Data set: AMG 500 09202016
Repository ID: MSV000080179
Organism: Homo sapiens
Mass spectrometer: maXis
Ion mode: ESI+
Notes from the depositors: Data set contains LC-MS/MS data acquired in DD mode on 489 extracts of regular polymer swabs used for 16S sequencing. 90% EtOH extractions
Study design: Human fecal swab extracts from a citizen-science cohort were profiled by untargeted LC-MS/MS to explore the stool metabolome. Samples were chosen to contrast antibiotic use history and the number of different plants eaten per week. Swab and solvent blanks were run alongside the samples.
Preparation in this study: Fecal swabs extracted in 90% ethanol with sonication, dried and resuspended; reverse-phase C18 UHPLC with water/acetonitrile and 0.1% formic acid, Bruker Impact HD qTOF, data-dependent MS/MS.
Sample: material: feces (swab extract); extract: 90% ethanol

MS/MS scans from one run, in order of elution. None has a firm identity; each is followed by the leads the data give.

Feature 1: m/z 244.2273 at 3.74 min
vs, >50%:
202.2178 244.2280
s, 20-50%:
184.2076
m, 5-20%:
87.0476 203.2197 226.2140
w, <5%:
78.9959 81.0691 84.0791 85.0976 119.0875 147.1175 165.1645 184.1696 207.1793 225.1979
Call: Neutral losses: C2H2O to 202.2178, C2H4O2 to 184.2076. Ion formula probably C14H30NO2+. This scan alone may not settle the call. Estimated probability 0.73.
Possible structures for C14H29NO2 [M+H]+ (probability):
  N-lauroylethanolamine, CCCCCCCCCCCC(=O)NCCO (28%)
  other (72%)

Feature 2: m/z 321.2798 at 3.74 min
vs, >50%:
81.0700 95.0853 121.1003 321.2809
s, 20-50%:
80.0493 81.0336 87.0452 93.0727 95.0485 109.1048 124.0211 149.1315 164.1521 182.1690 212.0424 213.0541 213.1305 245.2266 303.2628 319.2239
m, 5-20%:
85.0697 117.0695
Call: Composition C21H37O2+; not identified further.

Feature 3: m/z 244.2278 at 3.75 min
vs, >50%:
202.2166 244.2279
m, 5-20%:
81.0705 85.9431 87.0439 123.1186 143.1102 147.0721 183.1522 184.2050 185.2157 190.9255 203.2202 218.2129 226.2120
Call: Neutral losses: C2H2O to 202.2166. Ion formula probably C14H30NO2+. This scan alone may not settle the call. Estimated probability 0.90.

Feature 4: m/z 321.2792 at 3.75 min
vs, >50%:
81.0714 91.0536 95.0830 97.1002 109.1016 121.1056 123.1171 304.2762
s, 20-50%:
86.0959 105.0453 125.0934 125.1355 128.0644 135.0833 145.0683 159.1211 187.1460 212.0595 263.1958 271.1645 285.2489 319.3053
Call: Fragments with one fitting formula: 123.1171 C9H15+, 109.1016 C8H13+, 105.0453 C6H5N2+. No confident formula. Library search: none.

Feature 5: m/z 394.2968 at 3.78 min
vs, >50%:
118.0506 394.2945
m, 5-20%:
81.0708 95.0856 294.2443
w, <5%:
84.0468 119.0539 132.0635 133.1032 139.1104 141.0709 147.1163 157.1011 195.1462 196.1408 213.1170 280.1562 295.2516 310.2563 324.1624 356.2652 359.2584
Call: Ion formula probably C23H40NO4+. Estimated probability 0.57.

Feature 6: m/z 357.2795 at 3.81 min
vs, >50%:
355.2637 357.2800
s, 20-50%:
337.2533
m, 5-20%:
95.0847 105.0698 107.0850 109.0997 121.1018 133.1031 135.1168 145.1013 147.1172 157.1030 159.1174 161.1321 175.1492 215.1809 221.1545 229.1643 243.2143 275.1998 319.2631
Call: Composition C24H37O2+; not identified further. Estimated probability 0.99.

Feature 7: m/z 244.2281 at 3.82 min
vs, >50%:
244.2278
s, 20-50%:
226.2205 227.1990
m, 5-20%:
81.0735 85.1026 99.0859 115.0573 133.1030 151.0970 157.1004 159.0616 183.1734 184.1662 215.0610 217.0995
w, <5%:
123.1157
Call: Ion formula probably C14H30NO2+.

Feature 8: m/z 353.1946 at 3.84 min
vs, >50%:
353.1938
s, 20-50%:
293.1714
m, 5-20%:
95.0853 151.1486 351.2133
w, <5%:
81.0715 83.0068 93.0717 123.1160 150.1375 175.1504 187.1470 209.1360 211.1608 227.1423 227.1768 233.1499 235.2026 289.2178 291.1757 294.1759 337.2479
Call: Ion formula probably C17H30NaO6+. This scan alone may not settle the call.

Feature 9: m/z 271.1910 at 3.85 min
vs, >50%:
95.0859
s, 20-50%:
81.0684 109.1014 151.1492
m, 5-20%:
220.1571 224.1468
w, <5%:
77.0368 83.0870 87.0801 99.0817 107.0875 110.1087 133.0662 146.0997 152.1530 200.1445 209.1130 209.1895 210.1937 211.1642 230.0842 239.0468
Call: Ion C15H27O4+, likely [M+H]+ of C15H26O4; structure open. Estimated probability 0.87.

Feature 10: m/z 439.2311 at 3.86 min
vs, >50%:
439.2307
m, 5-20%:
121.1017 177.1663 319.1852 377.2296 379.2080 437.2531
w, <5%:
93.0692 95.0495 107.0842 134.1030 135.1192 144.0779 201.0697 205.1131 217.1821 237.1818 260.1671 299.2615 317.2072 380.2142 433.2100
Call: Ion formula probably C21H36NaO8+. This scan alone may not settle the call.

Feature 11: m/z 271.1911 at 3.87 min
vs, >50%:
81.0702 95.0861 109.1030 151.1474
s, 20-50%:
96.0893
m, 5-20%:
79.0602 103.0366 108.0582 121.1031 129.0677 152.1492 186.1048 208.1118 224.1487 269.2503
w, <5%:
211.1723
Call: Ion formula probably C15H27O4+. This scan alone may not settle the call.

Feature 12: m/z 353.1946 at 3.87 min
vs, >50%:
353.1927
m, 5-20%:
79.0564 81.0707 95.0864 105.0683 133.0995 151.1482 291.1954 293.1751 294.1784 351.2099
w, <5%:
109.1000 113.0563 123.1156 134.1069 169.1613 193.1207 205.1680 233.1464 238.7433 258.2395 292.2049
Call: Neutral losses: C2H4O2 to 293.1751. Ion formula probably C17H30NaO6+.

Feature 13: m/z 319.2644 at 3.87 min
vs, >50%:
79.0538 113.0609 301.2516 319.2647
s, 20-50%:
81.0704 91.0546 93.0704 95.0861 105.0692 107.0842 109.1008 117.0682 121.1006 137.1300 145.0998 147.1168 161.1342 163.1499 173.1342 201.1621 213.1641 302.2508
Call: Composition C21H35O2+; not identified further.

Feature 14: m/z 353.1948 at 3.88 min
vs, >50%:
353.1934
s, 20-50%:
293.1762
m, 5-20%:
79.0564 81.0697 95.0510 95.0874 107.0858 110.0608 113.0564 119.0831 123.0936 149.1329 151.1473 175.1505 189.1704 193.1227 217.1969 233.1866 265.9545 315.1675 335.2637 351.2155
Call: Ion formula probably C17H30NaO6+. This scan alone may not settle the call.

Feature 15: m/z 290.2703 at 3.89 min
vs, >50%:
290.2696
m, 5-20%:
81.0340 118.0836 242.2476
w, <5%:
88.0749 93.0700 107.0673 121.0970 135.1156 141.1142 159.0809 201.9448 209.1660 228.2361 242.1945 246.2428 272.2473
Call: Ion C16H36NO3+, likely [M+H]+ of C16H35NO3; structure open. This scan alone may not settle the call. Estimated probability 0.80.

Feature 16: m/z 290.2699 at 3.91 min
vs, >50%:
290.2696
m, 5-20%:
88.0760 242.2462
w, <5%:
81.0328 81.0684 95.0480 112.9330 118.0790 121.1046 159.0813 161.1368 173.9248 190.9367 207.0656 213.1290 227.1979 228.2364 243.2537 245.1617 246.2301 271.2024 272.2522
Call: Ion formula probably C16H36NO3+. This scan alone may not settle the call.

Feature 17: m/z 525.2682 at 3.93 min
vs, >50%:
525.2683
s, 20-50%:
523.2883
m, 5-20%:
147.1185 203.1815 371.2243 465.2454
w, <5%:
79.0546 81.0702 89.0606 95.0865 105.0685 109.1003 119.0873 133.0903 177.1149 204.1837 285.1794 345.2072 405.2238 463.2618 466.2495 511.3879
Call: Neutral losses: C6H12O6 to 345.2072. Ion formula probably C25H42NaO10+. This scan alone may not settle the call.

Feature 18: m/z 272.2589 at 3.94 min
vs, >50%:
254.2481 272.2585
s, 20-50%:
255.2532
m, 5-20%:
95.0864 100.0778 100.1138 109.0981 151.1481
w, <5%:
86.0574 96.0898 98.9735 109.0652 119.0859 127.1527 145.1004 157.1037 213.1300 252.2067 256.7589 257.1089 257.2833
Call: Neutral losses: H2O to 254.2481. Composition C16H34NO2+; not identified further. This scan alone may not settle the call. Estimated probability 0.96.

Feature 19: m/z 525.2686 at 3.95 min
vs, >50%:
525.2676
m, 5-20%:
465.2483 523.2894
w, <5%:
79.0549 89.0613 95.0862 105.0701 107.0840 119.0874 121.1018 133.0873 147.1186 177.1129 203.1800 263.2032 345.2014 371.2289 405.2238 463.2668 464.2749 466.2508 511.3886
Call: Neutral losses: C2H4O2 to 465.2483. Ion formula probably C25H42NaO10+. This scan alone may not settle the call. Estimated probability 0.74.

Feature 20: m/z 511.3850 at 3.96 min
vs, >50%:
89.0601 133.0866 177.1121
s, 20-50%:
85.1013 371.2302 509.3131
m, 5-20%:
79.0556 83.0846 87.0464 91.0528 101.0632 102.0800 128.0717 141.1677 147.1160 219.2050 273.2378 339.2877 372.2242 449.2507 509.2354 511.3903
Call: [M+H]+ of C26H54O9; a weak lead is CCCCCCCCCCOCCOCCOCCOCCOCCOCCOCCOCCO or something close to it. Likely class: Organooxygen compounds. This scan alone may not settle the call. Estimated probability 0.57.
Possible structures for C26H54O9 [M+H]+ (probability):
  CCCCCCCCCCOCCOCCOCCOCCOCCOCCOCCOCCO (57%)
  other (43%)

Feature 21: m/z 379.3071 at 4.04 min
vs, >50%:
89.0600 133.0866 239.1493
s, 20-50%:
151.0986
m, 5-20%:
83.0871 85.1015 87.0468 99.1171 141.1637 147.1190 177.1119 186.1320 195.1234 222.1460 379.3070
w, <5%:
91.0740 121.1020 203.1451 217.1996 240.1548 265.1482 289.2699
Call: Ion C20H43O6+, likely [M+H]+ of C20H42O6; structure open. Likely class: Organooxygen compounds. Estimated probability 0.95.
Possible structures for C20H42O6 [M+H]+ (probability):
  2-[2-[2-[2-(2-decoxyethoxy)ethoxy]ethoxy]ethoxy]ethanol, CCCCCCCCCCOCCOCCOCCOCCOCCO (30%)
  CCCCCCCCC(C)OCCOCCOCCOCCOCCO (17%)
  CCCCCCC(C)CCOCCOCCOCCOCCOCCO (4%)
  other (49%)

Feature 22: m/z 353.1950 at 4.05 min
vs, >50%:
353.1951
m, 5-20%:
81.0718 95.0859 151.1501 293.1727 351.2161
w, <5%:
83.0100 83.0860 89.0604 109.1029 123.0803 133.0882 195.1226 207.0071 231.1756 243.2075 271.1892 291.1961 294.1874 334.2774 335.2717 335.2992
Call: Ion formula probably C17H30NaO6+. This scan alone may not settle the call. Estimated probability 0.81.
